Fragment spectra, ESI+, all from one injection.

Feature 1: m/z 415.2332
415.234 = 26.6 precursor; 400.325 = 4.4; 400.245 = 5.3; 397.223 = 7.9 C21H33O7+ (loss of H2O); 362.242 = 3.7; 295.232 = 4.1; 247.120 = 6.2; 241.167 = 6.0; 241.145 = 4.6 C13H21O4+; 235.135 = 6.0; 227.129 = 8.1 C12H19O4+; 225.104 = 5.4; 207.135 = 5.1; 193.087 = 10.0 C11H13O3+; 191.150 = 4.1; 189.114 = 14.5; 166.090 = 3.9; 165.130 = 5.6; 163.076 = 4.8 C10H11O2+; 159.065 = 4.7 C7H11O4+; 150.064 = 6.8; 149.061 = 100.0 C9H9O2+; 147.116 = 6.9; 143.085 = 5.0; 132.053 = 3.6; 125.097 = 16.0 C8H13O+; 121.069 = 5.6; 115.039 = 11.0 C5H7O3+; 113.059 = 8.3; 107.088 = 3.6; 105.034 = 17.5 C7H5O+; 99.045 = 4.0; 97.102 = 10.4 C7H13+; 89.060 = 11.7 C4H9O2+; 81.071 = 7.2 C6H9+; 79.053 = 5.1
Ion formula probably C21H35O8+. This scan alone may not settle the call. Elutes at 218 s.

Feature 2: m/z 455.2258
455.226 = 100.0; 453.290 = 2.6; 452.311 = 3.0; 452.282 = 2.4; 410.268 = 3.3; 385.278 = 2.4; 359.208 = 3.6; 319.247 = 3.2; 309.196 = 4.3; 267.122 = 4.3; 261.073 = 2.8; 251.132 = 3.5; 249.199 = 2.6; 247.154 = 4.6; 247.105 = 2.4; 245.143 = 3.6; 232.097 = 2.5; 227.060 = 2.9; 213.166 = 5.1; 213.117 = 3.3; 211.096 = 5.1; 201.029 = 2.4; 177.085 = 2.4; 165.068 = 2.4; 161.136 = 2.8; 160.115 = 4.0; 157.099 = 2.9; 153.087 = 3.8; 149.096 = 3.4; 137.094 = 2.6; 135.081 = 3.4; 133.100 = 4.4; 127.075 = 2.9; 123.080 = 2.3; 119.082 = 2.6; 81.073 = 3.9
Ion formula probably C21H36NaO9+. This scan alone may not settle the call. Elutes at 218 s.

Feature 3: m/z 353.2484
353.250 = 100.0 precursor; 351.214 = 19.4; 351.171 = 12.8; 336.240 = 21.2; 335.241 = 55.5; 311.201 = 10.7 C21H27O2+ (loss of C3H6); 307.242 = 28.8 C23H31+ (loss of CH2O2); 297.187 = 24.5 C20H25O2+ (loss of C4H8); 285.187 = 14.9 C19H25O2+ (loss of C5H8); 272.173 = 10.6; 271.169 = 48.9 C18H23O2+ (loss of C6H10); 253.164 = 13.6; 245.154 = 43.1 C16H21O2+; 243.139 = 17.5 C16H19O2+; 237.166 = 12.9 C18H21+; 235.149 = 30.4 C18H19+; 227.145 = 23.1 C16H19O+; 209.132 = 18.3; 197.134 = 13.5 C15H17+; 196.129 = 10.6; 185.133 = 13.0 C14H17+; 183.119 = 22.0; 181.101 = 12.8; 169.102 = 26.6 C13H13+; 167.088 = 16.0; 165.067 = 14.8; 157.102 = 29.3 C12H13+; 156.094 = 14.7 C12H12+•; 155.086 = 10.6 C12H11+; 154.077 = 20.1; 145.102 = 44.1 C11H13+; 143.086 = 18.9 C11H11+; 131.087 = 10.5 C10H11+; 128.062 = 32.2 C10H8+•; 119.086 = 12.4 C9H11+; 105.074 = 14.2
Composition C24H33O2+; not identified further. Likely class: Steroids and steroid derivatives. May be an in-source fragment. Elutes at 221 s.

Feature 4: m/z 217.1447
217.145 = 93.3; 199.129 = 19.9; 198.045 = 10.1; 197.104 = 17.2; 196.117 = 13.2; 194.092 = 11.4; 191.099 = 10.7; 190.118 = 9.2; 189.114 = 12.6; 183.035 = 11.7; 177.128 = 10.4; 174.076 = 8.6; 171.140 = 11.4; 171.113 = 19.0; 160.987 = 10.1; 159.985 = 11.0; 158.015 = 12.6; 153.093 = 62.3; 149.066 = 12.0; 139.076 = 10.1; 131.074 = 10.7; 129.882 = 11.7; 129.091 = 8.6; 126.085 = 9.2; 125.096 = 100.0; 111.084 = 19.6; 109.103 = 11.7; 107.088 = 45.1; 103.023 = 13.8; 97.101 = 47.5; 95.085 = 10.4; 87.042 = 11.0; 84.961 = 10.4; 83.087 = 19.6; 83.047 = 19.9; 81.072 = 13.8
Composition C11H21O4+; not identified further. Much of the strong signal is not assigned to this ion. Elutes at 223 s.

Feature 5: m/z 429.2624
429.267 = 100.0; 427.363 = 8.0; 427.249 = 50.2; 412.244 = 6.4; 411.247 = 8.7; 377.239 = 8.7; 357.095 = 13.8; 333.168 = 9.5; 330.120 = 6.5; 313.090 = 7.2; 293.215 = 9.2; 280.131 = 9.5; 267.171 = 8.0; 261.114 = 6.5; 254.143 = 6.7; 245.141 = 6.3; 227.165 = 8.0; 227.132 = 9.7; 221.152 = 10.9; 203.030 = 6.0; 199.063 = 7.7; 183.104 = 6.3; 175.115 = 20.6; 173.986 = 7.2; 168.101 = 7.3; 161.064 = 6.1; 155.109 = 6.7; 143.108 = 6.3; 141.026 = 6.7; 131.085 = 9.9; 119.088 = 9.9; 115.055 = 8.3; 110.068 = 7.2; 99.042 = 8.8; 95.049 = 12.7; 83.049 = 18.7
Small ions: 143.108 C8H15O2+, 115.055 C9H7+. Elutes at 223 s.

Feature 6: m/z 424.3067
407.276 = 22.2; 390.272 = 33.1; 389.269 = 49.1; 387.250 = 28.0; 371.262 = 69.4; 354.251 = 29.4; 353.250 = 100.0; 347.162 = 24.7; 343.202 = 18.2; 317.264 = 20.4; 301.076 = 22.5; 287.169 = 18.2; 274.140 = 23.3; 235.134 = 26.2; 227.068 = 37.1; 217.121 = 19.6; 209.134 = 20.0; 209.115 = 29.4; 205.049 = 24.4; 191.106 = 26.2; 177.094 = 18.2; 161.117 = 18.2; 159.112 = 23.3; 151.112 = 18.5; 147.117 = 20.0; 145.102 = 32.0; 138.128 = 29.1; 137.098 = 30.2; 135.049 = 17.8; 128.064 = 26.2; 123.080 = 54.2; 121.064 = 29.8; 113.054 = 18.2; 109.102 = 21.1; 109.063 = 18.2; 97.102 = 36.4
Losses from the precursor: H2O + NH3 to 389.269. Small ions: 147.117 C11H15+, 145.102 C11H13+, 138.128 C9H16N+, 109.102 C8H13+, 97.102 C7H13+. Elutes at 223 s.

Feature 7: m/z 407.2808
405.248 = 8.6; 405.233 = 8.2; 389.270 = 27.3 C24H37O4+ (loss of H2O); 372.264 = 11.2; 371.258 = 38.4 C24H35O3+ (loss of 2 H2O); 370.241 = 10.4; 369.245 = 53.2; 354.252 = 21.4; 353.249 = 100.0 C24H33O2+ (loss of 3 H2O); 351.235 = 17.6; 335.234 = 21.4; 325.252 = 6.6; 323.239 = 13.0 C23H31O+ (loss of CH8O4); 307.240 = 24.7; 271.172 = 8.8; 245.157 = 9.3; 243.139 = 36.7; 229.160 = 9.8 C16H21O+; 213.161 = 15.0; 211.149 = 7.6 C16H19+; 209.129 = 7.2; 199.151 = 7.9; 197.136 = 10.8; 195.118 = 9.7 C15H15+; 182.114 = 6.8; 165.071 = 6.6 C13H9+; 159.118 = 10.2 C12H15+; 157.101 = 14.1 C12H13+; 145.102 = 10.7 C11H13+; 143.085 = 15.8 C11H11+; 129.071 = 10.0 C10H9+; 125.095 = 7.6; 121.102 = 6.6 C9H13+; 119.086 = 12.3 C9H11+; 93.069 = 8.3; 81.071 = 6.5 C6H9+
Tentatively 3-alpha-7-beta-12-keto, CC(CCC(=O)O)C1CCC2C3C(O)CC4CC(O)CCC4(C)C3CC(=O)C12C (C24H38O5, [M+H]+). Elutes at 224 s.
Chance of each structure for C24H38O5 [M+H]+: 3-alpha-7-beta-12-keto, CC(CCC(=O)O)C1CCC2C3C(O)CC4CC(O)CCC4(C)C3CC(=O)C12C (55%); 3alpha,12beta-Dihydroxy-11-oxo-5beta-cholan-24-oic Acid, CC(CCC(=O)O)C1CCC2C3CCC4CC(O)CCC4(C)C3C(=O)C(O)C12C (5%); CC(CCC(=O)O)C1CC(=O)C2C3CCC4CC(O)CCC4(C)C3CC(O)C12C (4%); other (36%)

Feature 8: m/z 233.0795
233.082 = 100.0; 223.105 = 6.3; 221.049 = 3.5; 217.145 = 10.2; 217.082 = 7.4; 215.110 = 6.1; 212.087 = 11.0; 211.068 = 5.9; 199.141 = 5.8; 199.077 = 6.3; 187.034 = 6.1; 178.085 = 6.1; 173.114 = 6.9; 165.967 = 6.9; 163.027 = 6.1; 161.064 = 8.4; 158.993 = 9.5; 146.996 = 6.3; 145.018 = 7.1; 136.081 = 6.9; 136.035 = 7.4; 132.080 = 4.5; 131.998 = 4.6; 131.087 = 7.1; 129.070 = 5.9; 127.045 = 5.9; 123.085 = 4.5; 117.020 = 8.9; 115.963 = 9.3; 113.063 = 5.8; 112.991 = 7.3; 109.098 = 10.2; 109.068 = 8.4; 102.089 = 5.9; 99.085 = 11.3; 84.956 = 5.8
Small ions: 129.070 C10H9+, 117.020 C4H5O4+. Elutes at 224 s.

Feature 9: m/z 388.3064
388.308 = 100.0 precursor; 373.280 = 2.3; 355.269 = 4.5; 353.268 = 3.5; 318.248 = 2.2; 312.227 = 4.1; 311.222 = 12.4 C18H31O4+ (loss of C3H11NO); 309.101 = 2.3; 300.222 = 2.0; 285.191 = 2.0; 239.174 = 3.0; 222.137 = 2.1; 221.081 = 2.3; 209.191 = 3.7 C14H25O+; 197.070 = 2.1; 191.182 = 2.1; 174.145 = 2.1; 173.012 = 2.7; 171.119 = 2.2; 163.111 = 3.0; 157.050 = 2.0; 153.093 = 3.6; 147.117 = 2.0; 145.110 = 2.5; 144.100 = 4.4; 133.102 = 3.4 C10H13+; 131.088 = 2.8; 125.097 = 2.6 C8H13O+; 123.117 = 2.1 C9H15+; 121.067 = 2.9; 119.090 = 5.1; 107.085 = 2.3 C8H11+; 97.065 = 3.3 C6H9O+; 95.086 = 3.7 C7H11+; 86.033 = 2.3; 85.028 = 52.6 C4H5O2+
Composition C21H42NO5+; not identified further. This scan alone may not settle the call. Elutes at 224 s.

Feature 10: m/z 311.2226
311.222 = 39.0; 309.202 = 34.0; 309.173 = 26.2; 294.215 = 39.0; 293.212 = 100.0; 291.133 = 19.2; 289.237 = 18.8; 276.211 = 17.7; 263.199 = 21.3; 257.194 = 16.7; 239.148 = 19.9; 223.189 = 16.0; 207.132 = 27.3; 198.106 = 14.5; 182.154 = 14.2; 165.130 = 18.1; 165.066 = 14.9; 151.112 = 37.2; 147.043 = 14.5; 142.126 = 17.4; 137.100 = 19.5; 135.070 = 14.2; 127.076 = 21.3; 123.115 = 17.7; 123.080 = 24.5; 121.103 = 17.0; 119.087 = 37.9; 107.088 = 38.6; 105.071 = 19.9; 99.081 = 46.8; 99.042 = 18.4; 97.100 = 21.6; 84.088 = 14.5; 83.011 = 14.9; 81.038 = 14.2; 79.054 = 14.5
Likely formula C18H30O4 ([M+H]+, ion C18H31O4+). Much of the strong signal is not assigned to this ion. Elutes at 225 s.

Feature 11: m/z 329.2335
311.226 = 23.9; 294.216 = 28.2; 293.211 = 100.0 C18H29O3+ (loss of 2 H2O); 291.197 = 21.1; 277.216 = 12.8; 275.204 = 18.6; 249.188 = 10.2; 211.134 = 23.3 C12H19O3+; 173.112 = 15.9; 171.103 = 18.3 C9H15O3+; 167.104 = 9.9; 163.107 = 18.2; 157.126 = 23.9; 157.103 = 23.0; 155.107 = 17.4 C9H15O2+; 151.112 = 21.4 C10H15O+; 149.096 = 15.9; 149.061 = 55.0 C9H9O2+; 141.091 = 25.4 C8H13O2+; 139.114 = 21.0; 137.097 = 18.0 C9H13O+; 135.083 = 11.6; 133.104 = 12.5; 125.095 = 9.9; 119.086 = 12.0 C9H11+; 109.101 = 10.5 C8H13+; 107.049 = 14.0 C7H7O+; 105.033 = 23.6; 99.081 = 23.9 C6H11O+; 95.086 = 21.1 C7H11+; 95.050 = 15.3 C6H7O+; 93.069 = 25.3; 85.026 = 16.0; 83.050 = 12.3 C5H7O+; 81.070 = 12.0 C6H9+; 79.055 = 21.3 C6H7+
Likely formula C18H32O5 ([M+H]+, ion C18H33O5+). Elutes at 225 s.

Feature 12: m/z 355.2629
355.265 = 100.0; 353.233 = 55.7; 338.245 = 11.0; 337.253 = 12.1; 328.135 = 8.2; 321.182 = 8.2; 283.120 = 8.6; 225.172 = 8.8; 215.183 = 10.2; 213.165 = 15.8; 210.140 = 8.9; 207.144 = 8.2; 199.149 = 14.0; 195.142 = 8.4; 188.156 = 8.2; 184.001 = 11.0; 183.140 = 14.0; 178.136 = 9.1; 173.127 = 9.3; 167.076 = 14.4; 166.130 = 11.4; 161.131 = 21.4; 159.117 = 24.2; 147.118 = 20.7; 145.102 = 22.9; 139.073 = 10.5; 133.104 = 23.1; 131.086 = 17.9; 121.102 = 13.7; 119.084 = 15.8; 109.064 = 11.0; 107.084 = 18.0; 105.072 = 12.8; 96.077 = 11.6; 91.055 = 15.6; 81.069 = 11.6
Composition C24H35O2+; not identified further. This scan alone may not settle the call. Elutes at 225 s.

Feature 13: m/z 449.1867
449.185 = 100.0 precursor; 447.270 = 19.1; 446.292 = 5.1; 446.258 = 5.2; 433.259 = 5.5; 432.299 = 5.8; 429.272 = 5.3; 398.315 = 6.6; 317.176 = 7.5; 315.236 = 6.8; 278.142 = 9.2; 269.955 = 5.1; 254.150 = 5.7 C12H20N3O3+; 249.152 = 7.4; 241.184 = 5.5 C17H23N+•; 233.075 = 6.3 C12H13N2OS+; 227.134 = 9.7 C10H19N4S+; 217.141 = 6.1; 216.139 = 6.2 C14H18NO+; 209.098 = 8.6 C15H13O+; 204.047 = 13.9 C9H8N4S+•; 165.089 = 11.0; 162.104 = 7.8 C9H12N3+; 150.055 = 6.0; 134.059 = 8.7 C6H6N4+•; 133.066 = 5.3 C9H9O+; 125.097 = 5.8 C8H13O+; 124.089 = 13.4; 122.099 = 5.0; 121.060 = 8.5; 119.086 = 5.1 C9H11+; 112.087 = 5.0 C5H10N3+; 109.066 = 10.8 C7H9O+; 107.090 = 5.5; 104.049 = 6.0; 99.081 = 7.3 C6H11O+
Likely formula C21H28N4O5S ([M+H]+, ion C21H29N4O5S+). This scan alone may not settle the call. Elutes at 227 s.

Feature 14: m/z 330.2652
330.266 = 90.1 precursor; 311.225 = 10.5; 311.189 = 5.6; 295.223 = 9.7; 294.215 = 8.0; 293.212 = 45.5; 281.207 = 4.9; 277.191 = 5.6; 275.198 = 6.2; 271.190 = 23.0 C15H27O4+ (loss of C3H9N); 241.109 = 4.8; 211.137 = 20.1; 197.037 = 4.9; 195.141 = 9.2; 193.110 = 4.9; 175.115 = 8.8; 173.120 = 24.5 C12H15N+•; 163.113 = 10.9 C11H15O+; 157.124 = 25.0 C9H17O2+; 157.105 = 4.7; 151.113 = 7.3 C10H15O+; 149.060 = 24.4 C9H9O2+; 141.164 = 5.3 C10H21+; 139.114 = 8.6; 137.097 = 10.2 C9H13O+; 121.066 = 5.9 C8H9O+; 113.094 = 4.5; 109.102 = 19.3 C8H13+; 105.072 = 6.3; 105.033 = 5.3 C7H5O+; 99.081 = 6.9 C6H11O+; 97.065 = 9.5 C6H9O+; 95.086 = 5.0 C7H11+; 93.071 = 6.3 C7H9+; 85.063 = 4.5; 85.029 = 100.0 C4H5O2+
Likely formula C18H35NO4 ([M+H]+, ion C18H36NO4+). Likely class: Fatty Acyls. Elutes at 227 s.

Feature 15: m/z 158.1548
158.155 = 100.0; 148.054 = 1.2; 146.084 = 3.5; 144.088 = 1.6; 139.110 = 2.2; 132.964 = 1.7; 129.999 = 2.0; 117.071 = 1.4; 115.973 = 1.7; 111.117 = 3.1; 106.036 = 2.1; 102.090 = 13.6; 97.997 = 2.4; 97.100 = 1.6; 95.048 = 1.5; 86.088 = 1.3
Ion formula probably C9H20NO+. Elutes at 229 s.

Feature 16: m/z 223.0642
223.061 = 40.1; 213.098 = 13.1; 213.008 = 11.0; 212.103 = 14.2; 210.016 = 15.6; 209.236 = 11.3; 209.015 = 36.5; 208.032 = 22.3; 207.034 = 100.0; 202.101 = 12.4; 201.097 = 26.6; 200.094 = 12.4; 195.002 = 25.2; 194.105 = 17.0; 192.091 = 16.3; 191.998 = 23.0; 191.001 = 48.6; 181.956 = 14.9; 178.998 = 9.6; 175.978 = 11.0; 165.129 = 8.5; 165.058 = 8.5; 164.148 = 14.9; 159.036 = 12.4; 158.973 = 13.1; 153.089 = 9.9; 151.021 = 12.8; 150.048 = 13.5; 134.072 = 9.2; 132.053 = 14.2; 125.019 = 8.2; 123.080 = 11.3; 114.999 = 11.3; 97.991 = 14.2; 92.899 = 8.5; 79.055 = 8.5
Ion formula probably C9H19S3+. This scan alone may not settle the call. Much of the strong signal is not assigned to this ion. Elutes at 229 s.

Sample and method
Species: Homo sapiens
Instrument: maXis
Run details: extract: ethanol extraction; material: stool; clinical group: rotavirus vaccine responder; recent antibiotic use: Never
Study: CMI - UVA Fecal Metabolomics 10.11.2018
